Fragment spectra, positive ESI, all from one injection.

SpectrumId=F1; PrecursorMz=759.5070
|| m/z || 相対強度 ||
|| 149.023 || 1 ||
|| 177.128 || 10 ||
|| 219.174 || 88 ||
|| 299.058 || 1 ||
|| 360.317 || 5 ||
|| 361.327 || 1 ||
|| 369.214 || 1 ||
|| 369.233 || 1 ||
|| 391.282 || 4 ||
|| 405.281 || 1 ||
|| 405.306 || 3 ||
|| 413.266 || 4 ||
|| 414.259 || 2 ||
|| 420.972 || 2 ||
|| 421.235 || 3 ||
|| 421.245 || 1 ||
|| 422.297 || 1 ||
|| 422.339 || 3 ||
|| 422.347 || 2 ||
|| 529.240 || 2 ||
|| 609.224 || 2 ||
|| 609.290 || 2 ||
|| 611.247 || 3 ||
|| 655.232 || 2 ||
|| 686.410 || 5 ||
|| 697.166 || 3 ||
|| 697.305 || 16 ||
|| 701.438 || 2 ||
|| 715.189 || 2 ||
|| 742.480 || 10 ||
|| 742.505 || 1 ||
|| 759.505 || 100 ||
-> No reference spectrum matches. Ranked ion formulas (unconfirmed): C42H71N4O6S+ (63% of fragment height). Losses from the precursor: NH3 to 742.480. Elutes at 272 s.

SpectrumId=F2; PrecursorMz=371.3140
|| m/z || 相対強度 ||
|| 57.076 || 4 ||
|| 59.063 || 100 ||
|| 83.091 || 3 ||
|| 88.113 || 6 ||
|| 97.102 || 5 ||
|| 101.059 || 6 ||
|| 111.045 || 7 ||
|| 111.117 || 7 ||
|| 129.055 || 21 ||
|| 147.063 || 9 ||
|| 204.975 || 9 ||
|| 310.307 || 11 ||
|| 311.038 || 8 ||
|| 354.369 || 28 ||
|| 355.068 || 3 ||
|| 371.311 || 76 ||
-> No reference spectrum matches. No confident formula. Fragments with one fitting formula: 129.055 C6H9O3+, 111.117 C8H15+, 88.113 C5H14N+. Elutes at 298 s.

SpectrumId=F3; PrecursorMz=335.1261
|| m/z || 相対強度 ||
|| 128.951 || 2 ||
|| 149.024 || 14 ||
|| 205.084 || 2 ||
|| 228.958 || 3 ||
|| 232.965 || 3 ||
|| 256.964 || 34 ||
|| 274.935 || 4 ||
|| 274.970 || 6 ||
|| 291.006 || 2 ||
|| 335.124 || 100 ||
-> Best ion formula, uncertain: C19H20NaO4+. Elutes at 307 s.

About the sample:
Sample origin: Homo sapiens
Method: positive mode
Material: vitreous body
Clinical group: retinal detachment
Project: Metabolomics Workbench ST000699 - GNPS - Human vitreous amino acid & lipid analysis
Tags: Metabolomics Workbench, ST000699, MS analysis
Accession: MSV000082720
